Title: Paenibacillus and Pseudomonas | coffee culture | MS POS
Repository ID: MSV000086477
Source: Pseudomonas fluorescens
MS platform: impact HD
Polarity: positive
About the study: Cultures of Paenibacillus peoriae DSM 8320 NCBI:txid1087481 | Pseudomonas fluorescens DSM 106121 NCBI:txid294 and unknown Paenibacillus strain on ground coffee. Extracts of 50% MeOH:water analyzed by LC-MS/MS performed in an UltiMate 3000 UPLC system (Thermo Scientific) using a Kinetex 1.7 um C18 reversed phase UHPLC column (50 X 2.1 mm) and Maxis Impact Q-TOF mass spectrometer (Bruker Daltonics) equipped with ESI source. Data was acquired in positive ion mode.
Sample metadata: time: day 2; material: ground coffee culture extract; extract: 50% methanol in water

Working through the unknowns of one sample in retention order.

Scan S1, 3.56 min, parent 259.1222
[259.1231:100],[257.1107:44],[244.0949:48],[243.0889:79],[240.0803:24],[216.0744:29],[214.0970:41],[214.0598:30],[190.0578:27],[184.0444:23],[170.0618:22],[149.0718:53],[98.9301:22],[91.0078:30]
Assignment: Ion formula probably C18H15N2+. This scan alone may not settle the call. Much of the strong signal is not assigned to this ion.

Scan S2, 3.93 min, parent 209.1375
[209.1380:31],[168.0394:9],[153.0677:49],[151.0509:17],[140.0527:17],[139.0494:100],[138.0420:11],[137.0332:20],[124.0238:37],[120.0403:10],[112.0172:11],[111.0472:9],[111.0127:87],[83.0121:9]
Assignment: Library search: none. No formula scored well.

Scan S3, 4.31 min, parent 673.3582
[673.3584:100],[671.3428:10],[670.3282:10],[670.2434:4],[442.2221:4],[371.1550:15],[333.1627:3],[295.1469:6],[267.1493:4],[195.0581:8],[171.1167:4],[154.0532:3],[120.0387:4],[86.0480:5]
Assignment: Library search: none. No formula scored well. By mass alone: 171.1167 C13H15+.

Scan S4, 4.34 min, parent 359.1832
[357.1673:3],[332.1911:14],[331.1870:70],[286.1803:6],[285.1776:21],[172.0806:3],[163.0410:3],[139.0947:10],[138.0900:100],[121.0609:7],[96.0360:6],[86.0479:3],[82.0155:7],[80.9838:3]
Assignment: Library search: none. No formula scored well. Losses from the precursor: CO to 331.1870.

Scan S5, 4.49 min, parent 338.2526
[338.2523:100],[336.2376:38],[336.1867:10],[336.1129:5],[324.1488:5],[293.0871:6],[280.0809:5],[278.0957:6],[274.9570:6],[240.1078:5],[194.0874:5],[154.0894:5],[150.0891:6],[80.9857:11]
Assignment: Ion formula probably C20H36NOS+.

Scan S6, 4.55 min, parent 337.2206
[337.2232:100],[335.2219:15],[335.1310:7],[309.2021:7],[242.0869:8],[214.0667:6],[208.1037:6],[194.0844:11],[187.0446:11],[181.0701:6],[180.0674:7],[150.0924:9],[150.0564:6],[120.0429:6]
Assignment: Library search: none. No formula scored well.

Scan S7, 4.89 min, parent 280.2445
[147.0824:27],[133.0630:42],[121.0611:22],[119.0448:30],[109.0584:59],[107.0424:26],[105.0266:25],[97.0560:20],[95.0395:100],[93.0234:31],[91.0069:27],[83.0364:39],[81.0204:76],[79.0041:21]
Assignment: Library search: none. No formula scored well.

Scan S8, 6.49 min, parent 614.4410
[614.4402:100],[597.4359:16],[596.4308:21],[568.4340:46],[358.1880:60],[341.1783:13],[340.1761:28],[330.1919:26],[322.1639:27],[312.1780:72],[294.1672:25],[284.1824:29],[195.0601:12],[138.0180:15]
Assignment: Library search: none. Ranked ion formulas (unconfirmed): C32H60N3O8+ 0.40. Losses from the precursor: H2O to 596.4308, CH2O2 to 568.4340.

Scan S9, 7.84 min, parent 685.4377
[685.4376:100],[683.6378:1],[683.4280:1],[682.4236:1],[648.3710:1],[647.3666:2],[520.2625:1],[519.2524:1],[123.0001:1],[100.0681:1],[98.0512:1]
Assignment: Ion formula probably C42H63NaO4P+. This ion alone may not settle the call.

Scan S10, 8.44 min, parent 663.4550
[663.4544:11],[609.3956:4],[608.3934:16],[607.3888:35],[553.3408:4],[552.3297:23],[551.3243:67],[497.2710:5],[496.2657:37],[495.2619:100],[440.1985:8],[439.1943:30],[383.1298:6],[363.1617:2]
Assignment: Ion formula probably C42H64O4P+. This ion alone may not settle the call.

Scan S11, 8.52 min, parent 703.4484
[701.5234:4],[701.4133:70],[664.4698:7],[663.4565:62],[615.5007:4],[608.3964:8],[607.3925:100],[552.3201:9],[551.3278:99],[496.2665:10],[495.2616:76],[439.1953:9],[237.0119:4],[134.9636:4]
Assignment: Ion formula probably C42H65NaO5P+. Estimated probability 0.87.
Peaks:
495.2616 C28H41NaO4P+
663.4565 C42H64O4P+

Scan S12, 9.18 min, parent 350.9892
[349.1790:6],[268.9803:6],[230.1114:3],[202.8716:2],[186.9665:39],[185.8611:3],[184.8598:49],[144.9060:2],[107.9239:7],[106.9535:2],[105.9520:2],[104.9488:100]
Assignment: Reads as inorganic or metal-containing ion. Estimated probability 0.80.

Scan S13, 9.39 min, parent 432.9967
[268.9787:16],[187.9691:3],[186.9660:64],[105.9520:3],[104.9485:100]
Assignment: Reads as inorganic or metal-containing ion. Estimated probability 0.80.

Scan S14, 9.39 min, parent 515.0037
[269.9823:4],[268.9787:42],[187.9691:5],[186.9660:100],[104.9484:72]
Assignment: Reads as inorganic or metal-containing ion. Estimated probability 0.80.

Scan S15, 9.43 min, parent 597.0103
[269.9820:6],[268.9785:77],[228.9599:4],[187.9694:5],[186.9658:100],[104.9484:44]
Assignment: Reads as inorganic or metal-containing ion. Estimated probability 0.80.
